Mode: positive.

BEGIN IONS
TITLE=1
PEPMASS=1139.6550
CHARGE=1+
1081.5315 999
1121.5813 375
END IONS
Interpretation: Best ion formula, uncertain: C60H92KN8O11+. Another ion of the same compound would help confirm this. Some main peaks are unassigned, so the spectrum may be mixed. RT = 3292 s Energy setting: 35.

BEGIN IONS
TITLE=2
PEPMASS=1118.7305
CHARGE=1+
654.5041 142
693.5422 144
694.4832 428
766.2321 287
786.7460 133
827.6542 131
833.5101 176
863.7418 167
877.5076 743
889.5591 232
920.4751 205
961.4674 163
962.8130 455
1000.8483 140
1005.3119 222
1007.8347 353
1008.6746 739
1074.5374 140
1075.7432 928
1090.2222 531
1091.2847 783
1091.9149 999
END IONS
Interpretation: Best ion formula, uncertain: C60H96N9O11+. Another ion of the same compound would help confirm this. Some main peaks are unassigned, so the spectrum may be mixed. RT = 3088 s Energy setting: 35.

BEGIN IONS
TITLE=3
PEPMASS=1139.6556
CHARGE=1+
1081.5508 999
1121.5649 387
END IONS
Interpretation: Best ion formula, uncertain: C60H92KN8O11+. Another ion of the same compound would help confirm this. Some main peaks are unassigned, so the spectrum may be mixed. RT = 3287 s Energy setting: 35.

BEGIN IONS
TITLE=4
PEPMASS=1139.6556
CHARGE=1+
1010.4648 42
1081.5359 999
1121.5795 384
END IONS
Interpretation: Best ion formula, uncertain: C60H92KN8O11+. Another ion of the same compound would help confirm this. Some main peaks are unassigned, so the spectrum may be mixed. RT = 3289 s Energy setting: 35.

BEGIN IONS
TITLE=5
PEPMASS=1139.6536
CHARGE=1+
1010.5076 52 C52H73KN7O11+ (C8H19N lost)
1080.9417 86
1081.6018 999
1121.6230 411
END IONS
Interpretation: Tentatively Aureobasidin A, CCC(C)C1NC(=O)C2CCCN2C(=O)C(Cc2ccccc2)N(C)C(=O)C(Cc2ccccc2)NC(=O)C(C(C)C)N(C)C(=O)C(C(C)CC)OC(=O)C(C(C)(C)O)N(C)C(=O)C(CC(C)C)NC(=O)C(C(C)C)N(C)C1=O or a related isomer (C60H92N8O11, [M+K]+). Another ion of the same compound would help confirm this. (p = 0.50). RT = 3297 s Energy setting: 35.

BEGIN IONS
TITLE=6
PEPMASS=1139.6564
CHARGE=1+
1081.5898 999 C58H86KN6O11+ (C2H6N2 lost)
1121.5967 343
END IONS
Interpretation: Tentatively Aureobasidin A, CCC(C)C1NC(=O)C2CCCN2C(=O)C(Cc2ccccc2)N(C)C(=O)C(Cc2ccccc2)NC(=O)C(C(C)C)N(C)C(=O)C(C(C)CC)OC(=O)C(C(C)(C)O)N(C)C(=O)C(CC(C)C)NC(=O)C(C(C)C)N(C)C1=O or a related isomer (C60H92N8O11, [M+K]+). Another ion of the same compound would help confirm this. (p = 0.63). RT = 3284 s Energy setting: 35.

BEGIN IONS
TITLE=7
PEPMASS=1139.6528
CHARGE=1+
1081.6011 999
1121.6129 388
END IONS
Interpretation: Tentatively Aureobasidin A, CCC(C)C1NC(=O)C2CCCN2C(=O)C(Cc2ccccc2)N(C)C(=O)C(Cc2ccccc2)NC(=O)C(C(C)C)N(C)C(=O)C(C(C)CC)OC(=O)C(C(C)(C)O)N(C)C(=O)C(CC(C)C)NC(=O)C(C(C)C)N(C)C1=O or a related isomer (C60H92N8O11, [M+K]+). Another ion of the same compound would help confirm this. (p = 0.51). RT = 3281 s Energy setting: 35.

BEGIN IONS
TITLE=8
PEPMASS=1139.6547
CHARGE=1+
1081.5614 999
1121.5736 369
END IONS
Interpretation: Best ion formula, uncertain: C60H92KN8O11+. Another ion of the same compound would help confirm this. Some main peaks are unassigned, so the spectrum may be mixed. RT = 3298 s Energy setting: 35.

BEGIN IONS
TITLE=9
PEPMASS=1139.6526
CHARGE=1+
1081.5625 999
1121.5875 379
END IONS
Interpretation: Best ion formula, uncertain: C60H92KN8O11+. Another ion of the same compound would help confirm this. Some main peaks are unassigned, so the spectrum may be mixed. RT = 3293 s Energy setting: 35.

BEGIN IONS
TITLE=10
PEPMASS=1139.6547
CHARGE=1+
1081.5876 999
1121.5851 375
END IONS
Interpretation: Tentatively Aureobasidin A, CCC(C)C1NC(=O)C2CCCN2C(=O)C(Cc2ccccc2)N(C)C(=O)C(Cc2ccccc2)NC(=O)C(C(C)C)N(C)C(=O)C(C(C)CC)OC(=O)C(C(C)(C)O)N(C)C(=O)C(CC(C)C)NC(=O)C(C(C)C)N(C)C1=O or a related isomer (C60H92N8O11, [M+K]+). Another ion of the same compound would help confirm this. (p = 0.68). RT = 3286 s Energy setting: 35.

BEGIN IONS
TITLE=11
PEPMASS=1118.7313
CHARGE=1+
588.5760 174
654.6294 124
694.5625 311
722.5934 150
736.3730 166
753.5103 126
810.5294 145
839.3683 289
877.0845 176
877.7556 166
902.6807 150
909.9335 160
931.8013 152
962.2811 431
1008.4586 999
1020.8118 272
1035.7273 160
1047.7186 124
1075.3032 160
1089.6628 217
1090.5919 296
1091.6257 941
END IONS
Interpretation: Best ion formula, uncertain: C60H96N9O11+. Another ion of the same compound would help confirm this. Some main peaks are unassigned, so the spectrum may be mixed. RT = 3001 s Energy setting: 35.

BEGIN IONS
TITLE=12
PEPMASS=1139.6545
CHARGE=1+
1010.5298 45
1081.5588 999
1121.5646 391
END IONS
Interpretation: Best ion formula, uncertain: C60H92KN8O11+. Another ion of the same compound would help confirm this. Some main peaks are unassigned, so the spectrum may be mixed. RT = 3283 s Energy setting: 35.

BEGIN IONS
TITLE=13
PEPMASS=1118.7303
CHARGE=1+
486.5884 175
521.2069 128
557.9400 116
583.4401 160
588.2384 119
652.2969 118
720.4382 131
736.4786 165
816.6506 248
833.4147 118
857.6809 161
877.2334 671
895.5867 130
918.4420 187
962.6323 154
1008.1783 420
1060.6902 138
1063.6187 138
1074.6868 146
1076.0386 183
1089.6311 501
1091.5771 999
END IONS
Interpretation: Best ion formula, uncertain: C60H96N9O11+. Another ion of the same compound would help confirm this. Some main peaks are unassigned, so the spectrum may be mixed. RT = 3068 s Energy setting: 35.

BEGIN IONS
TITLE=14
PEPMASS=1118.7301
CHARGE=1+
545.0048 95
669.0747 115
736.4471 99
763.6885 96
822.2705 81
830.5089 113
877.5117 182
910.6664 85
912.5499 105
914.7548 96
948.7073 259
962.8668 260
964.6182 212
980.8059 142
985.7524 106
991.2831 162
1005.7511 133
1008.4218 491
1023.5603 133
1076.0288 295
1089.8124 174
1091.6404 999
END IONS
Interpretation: Best ion formula, uncertain: C60H96N9O11+. Another ion of the same compound would help confirm this. Some main peaks are unassigned, so the spectrum may be mixed. RT = 3086 s Energy setting: 35.

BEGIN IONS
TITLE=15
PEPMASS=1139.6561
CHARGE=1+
1010.5608 52
1081.5802 999 C56H82KN8O11+ (C4H10 lost)
1121.5961 344
END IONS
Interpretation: Tentatively Aureobasidin A, CCC(C)C1NC(=O)C2CCCN2C(=O)C(Cc2ccccc2)N(C)C(=O)C(Cc2ccccc2)NC(=O)C(C(C)C)N(C)C(=O)C(C(C)CC)OC(=O)C(C(C)(C)O)N(C)C(=O)C(CC(C)C)NC(=O)C(C(C)C)N(C)C1=O or a related isomer (C60H92N8O11, [M+K]+). Another ion of the same compound would help confirm this. (p = 0.66). RT = 3290 s Energy setting: 35.

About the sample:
Organism listed for the study: Brassica oleracea var. capitata
Acquired on: LTQ-FT (Thermo Fisher Scientific)
Sample metadata: organism: Brassica oleracea var. capitata; cultivar: K7-705; tissue: leaf
Study: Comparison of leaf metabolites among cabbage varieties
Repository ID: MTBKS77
